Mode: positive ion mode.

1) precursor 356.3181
- abundant (above 30% of base peak): 324.288 [C20H38NO2+ loss of CH4O] 356.314 [precursor]
- less abundant (10-30%): 338.304 [C21H40NO2+ loss of H2O] 325.291
- low abundance (below 10%): 120.101 [C5H14NO2+] 339.306 354.215 142.082 98.061 [C5H8NO+] 102.090 [C5H12NO+] 326.290 157.105 169.116 182.120 260.090 144.085 288.954 165.084 156.096 285.189 93.916 130.089
Result: Tentative composition C21H42NO3+. Retention time: 7.9 min.
Candidates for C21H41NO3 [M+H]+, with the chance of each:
  Serinolamide C, CCCCCCCCCCCCCC=C(C)C(=O)NC(CO)COC 20%
  methyl 4-(hexadecylamino)-4-oxobutanoate, CCCCCCCCCCCCCCCCNC(=O)CCC(=O)OC 6%
  other 74%

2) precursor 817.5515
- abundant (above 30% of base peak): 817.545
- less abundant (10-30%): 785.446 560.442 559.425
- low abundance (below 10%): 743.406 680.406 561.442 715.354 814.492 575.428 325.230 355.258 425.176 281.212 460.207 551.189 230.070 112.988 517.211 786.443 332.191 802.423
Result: Tentative composition C44H80O11P+. The selected precursor is its M+2 isotope peak. Retention time: 9.0 min.

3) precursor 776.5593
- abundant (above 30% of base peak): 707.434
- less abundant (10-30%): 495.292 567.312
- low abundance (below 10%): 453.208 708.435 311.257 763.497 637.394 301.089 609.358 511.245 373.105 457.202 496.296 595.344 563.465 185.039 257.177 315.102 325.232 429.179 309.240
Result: Tentative composition C45H79NO7P+. Another ion of the same compound would help confirm this. Much of the strong signal is not assigned to this ion. Retention time: 9.6 min.

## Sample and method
Source: Cyanobacteria
Acquired on: maXis
Preparation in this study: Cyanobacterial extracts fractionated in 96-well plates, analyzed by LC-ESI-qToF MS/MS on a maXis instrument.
Sample metadata: method: LC-ESI-qToF MS/MS, maXis
Dataset: Cyanobacteria
MassIVE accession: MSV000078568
